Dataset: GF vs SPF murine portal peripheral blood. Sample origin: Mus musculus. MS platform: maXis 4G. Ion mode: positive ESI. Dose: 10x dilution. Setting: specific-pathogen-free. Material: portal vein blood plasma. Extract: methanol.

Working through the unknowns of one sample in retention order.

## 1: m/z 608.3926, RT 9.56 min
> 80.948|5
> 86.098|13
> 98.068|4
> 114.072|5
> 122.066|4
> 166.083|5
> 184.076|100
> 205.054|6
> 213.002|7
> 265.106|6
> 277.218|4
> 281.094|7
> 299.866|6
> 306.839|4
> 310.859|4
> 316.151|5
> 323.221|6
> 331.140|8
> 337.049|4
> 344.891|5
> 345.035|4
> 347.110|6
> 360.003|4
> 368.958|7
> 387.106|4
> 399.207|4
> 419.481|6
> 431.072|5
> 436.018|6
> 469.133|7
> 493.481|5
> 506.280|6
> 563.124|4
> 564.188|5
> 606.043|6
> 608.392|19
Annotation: Ion formula probably C30H59NO9P+. Class: Glycerophospholipids.
Peak formulas, by exact mass: m/z 86.098 C5H12N+; m/z 184.076 C12H10NO+; m/z 277.218 C18H29O2+; m/z 281.094 C14H18O4P+; m/z 608.392 C30H59NO9P+ precursor

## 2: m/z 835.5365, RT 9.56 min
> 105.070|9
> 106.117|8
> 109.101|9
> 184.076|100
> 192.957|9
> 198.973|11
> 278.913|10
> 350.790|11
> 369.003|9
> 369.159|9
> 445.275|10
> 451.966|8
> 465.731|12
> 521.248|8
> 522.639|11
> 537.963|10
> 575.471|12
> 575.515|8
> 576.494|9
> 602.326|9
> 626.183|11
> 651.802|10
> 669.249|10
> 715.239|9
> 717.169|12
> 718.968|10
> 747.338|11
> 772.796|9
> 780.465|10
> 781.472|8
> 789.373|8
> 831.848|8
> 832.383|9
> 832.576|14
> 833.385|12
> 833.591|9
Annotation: No formula scored well. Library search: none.

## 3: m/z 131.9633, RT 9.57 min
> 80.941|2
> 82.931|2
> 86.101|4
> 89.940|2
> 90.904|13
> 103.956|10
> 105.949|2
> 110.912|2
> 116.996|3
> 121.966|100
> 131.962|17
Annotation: Reads as inorganic or metal-containing ion.

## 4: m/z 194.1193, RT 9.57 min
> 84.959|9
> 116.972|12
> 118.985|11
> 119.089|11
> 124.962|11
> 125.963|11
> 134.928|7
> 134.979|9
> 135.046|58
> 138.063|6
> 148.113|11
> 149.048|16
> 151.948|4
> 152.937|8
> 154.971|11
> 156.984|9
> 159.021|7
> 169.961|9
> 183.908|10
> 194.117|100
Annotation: Neutral losses: CH2O2 to 148.113, C3H9N to 135.046, C2H5NO2 to 119.089. No formula scored well. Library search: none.

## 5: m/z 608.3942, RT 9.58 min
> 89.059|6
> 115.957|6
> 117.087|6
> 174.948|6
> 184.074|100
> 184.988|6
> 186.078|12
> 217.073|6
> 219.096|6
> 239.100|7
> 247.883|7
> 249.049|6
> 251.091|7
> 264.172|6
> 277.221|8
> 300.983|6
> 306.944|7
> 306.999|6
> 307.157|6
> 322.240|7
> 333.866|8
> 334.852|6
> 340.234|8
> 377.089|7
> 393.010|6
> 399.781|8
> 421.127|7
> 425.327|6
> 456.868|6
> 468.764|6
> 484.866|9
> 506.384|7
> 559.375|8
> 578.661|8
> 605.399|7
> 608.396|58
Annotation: Ion formula probably C30H59NO9P+. A better scan would help confirm this.
Peak formulas, by exact mass: m/z 89.059 C4H9O2+; m/z 184.074 C5H15NO4P+; m/z 217.073 C9H13O6+; m/z 251.091 C13H15O5+; m/z 264.172 C12H27NO3P+; m/z 307.157 C17H23O5+; m/z 322.240 C19H32NO3+; m/z 425.327 C25H45O5+; m/z 608.396 C30H59NO9P+ precursor

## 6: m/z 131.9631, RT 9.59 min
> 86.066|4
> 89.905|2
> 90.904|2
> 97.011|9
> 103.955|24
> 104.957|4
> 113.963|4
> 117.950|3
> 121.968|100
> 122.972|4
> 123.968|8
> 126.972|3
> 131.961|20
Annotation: Reads as inorganic or metal-containing ion.

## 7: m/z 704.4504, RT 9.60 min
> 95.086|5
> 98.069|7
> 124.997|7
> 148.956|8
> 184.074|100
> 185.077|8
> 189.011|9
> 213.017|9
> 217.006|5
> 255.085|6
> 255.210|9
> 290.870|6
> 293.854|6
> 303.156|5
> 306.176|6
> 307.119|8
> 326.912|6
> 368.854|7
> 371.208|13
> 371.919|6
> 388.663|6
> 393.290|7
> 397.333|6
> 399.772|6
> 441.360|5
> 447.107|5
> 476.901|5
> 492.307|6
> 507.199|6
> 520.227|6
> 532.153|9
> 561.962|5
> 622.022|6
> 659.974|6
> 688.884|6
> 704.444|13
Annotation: Ion formula probably C36H67NO10P+. Class: Glycerophospholipids.
Peak formulas, by exact mass: m/z 95.086 C7H11+; m/z 184.074 C5H15NO4P+; m/z 213.017 C5H10O7P+; m/z 217.006 C11H6O3P+; m/z 307.119 C16H19O6+; m/z 371.208 C19H31O7+; m/z 397.333 C24H45O4+; m/z 441.360 C26H49O5+

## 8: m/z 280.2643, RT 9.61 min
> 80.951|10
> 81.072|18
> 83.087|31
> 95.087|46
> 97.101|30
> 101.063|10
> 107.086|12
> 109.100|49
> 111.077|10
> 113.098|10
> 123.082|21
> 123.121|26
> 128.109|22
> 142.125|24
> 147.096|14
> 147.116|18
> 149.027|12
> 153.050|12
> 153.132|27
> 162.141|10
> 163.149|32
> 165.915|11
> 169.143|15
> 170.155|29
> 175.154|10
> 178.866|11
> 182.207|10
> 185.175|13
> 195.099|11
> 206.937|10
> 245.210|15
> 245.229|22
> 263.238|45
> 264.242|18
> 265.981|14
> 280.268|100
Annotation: Neutral losses: NH3 to 263.238, H2O + NH3 to 245.229. No formula scored well. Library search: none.

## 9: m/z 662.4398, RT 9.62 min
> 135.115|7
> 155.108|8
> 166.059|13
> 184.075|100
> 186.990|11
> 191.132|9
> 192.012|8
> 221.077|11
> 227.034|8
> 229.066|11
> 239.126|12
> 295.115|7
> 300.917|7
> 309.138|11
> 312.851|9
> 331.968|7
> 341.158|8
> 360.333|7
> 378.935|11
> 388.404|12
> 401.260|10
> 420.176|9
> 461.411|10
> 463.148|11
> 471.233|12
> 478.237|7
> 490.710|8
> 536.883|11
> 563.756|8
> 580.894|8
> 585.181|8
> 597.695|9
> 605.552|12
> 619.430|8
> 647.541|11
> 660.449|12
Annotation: Likely the lipid PS 28:0 (C34H66NO10P, [M+H-H2O]+).

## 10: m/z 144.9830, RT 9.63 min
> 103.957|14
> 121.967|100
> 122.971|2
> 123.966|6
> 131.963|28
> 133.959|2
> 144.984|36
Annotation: Ion formula probably C5H2N2NaS+. This spectrum alone may not be enough to confirm it. Much of the strong signal is not assigned to this ion.

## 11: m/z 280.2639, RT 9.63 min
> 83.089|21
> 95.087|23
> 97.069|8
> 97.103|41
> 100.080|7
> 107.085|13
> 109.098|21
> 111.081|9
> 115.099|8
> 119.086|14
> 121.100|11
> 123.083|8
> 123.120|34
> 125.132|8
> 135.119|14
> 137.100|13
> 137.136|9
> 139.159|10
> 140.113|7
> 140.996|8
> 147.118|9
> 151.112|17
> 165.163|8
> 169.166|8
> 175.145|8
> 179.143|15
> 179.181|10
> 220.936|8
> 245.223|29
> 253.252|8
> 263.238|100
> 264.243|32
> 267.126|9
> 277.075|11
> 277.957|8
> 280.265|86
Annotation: Composition C18H34NO+; not identified further.

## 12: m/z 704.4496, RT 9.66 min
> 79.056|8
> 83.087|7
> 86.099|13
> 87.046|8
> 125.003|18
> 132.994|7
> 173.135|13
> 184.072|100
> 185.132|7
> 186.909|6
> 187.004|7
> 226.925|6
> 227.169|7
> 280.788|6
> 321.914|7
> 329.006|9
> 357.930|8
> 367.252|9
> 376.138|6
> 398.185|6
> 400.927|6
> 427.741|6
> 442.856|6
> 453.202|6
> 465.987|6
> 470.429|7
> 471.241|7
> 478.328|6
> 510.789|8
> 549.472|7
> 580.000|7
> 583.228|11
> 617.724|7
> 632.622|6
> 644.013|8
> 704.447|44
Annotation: Ion formula probably C36H67NO10P+.

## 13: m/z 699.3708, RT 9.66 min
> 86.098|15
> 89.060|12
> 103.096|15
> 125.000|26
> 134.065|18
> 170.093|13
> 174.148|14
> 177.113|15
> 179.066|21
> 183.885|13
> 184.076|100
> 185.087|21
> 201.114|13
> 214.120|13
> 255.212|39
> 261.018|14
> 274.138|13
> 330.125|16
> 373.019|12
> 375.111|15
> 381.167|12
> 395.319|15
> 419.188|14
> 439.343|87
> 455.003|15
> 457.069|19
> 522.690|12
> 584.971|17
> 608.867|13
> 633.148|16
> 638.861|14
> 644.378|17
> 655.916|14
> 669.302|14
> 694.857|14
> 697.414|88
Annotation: No formula scored well. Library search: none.

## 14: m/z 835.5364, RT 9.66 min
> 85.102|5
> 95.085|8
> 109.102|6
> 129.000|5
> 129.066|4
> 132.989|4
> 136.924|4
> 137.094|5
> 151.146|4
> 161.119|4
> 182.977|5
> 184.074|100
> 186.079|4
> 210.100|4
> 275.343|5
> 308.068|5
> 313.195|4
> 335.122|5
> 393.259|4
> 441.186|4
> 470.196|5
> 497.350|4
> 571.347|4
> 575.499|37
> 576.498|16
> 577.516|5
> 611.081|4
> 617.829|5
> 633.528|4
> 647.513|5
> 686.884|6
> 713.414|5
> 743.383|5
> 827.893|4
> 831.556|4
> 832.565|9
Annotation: No formula scored well. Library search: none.

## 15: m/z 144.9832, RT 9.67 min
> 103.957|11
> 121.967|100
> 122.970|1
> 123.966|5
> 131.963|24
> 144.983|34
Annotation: Ion formula probably C5H2N2NaS+. This spectrum alone may not be enough to confirm it. Much of the strong signal is not assigned to this ion.

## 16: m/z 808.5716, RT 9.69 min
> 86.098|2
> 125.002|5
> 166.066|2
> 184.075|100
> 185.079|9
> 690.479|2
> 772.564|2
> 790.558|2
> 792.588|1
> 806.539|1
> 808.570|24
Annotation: [M+H]+ of C42H82NO11P; a weak lead is CCCCCCCCCCCCCCCC(=O)OCC(COP(=O)([O-])OCC[N+](C)(C)C)OC(=O)CCCCCCCC1OOC(CCCCCCCC)O1 or something close to it. Class: Glycerophospholipids.
Peak formulas, by exact mass: m/z 184.075 C5H15NO4P+; m/z 808.570 C42H83NO11P+ precursor
